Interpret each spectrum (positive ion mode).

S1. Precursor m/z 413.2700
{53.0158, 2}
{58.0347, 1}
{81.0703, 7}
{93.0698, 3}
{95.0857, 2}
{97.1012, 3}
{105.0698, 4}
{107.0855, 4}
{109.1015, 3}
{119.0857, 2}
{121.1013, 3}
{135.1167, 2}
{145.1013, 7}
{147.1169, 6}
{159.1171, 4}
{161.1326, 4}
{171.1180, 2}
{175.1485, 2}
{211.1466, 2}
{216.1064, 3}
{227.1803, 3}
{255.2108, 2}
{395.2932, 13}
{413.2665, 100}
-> Fragments with one fitting formula: 159.1171 C12H15+, 147.1169 C11H15+, 145.1013 C11H13+, 107.0855 C8H11+, 81.0703 C6H9+. Elutes at 5.0 min.

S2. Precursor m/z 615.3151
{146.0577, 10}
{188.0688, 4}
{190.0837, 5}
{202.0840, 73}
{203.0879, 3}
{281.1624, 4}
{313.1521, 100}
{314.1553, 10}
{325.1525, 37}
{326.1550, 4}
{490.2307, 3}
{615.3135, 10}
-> Likely Urobilinogen, CCC1=C(C)C(Cc2[nH]c(Cc3[nH]c(CC4NC(=O)C(C)=C4CC)c(C)c3CCC(=O)O)c(CCC(=O)O)c2C)NC1=O (C33H44N4O6, [M+Na]+). Confidence 0.74. Elutes at 5.0 min.
Possible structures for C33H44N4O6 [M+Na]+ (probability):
Urobilinogen, CCC1=C(C)C(Cc2[nH]c(Cc3[nH]c(CC4NC(=O)C(C)=C4CC)c(C)c3CCC(=O)O)c(CCC(=O)O)c2C)NC1=O (74%)
CCC1=C(C)C(Cc2[nH]c(Cc3[nH]c(CC4NC(=O)C(CC)=C4C)c(C)c3CCC(=O)O)c(CCC(=O)O)c2C)NC1=O (8%)
other (18%)

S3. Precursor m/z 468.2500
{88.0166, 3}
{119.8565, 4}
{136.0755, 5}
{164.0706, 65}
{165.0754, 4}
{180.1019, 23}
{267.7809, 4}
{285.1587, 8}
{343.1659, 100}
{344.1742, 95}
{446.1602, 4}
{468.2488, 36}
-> Tentative formulas, best first: C26H34N3O5+ 0.43. Elutes at 5.0 min.

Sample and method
Species: Mus musculus
Instrument: Q Exactive
Extract: methanol-water (1:1)
Method: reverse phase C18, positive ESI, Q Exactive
Title: ABX 3D Mouse Plates 1-16
Repository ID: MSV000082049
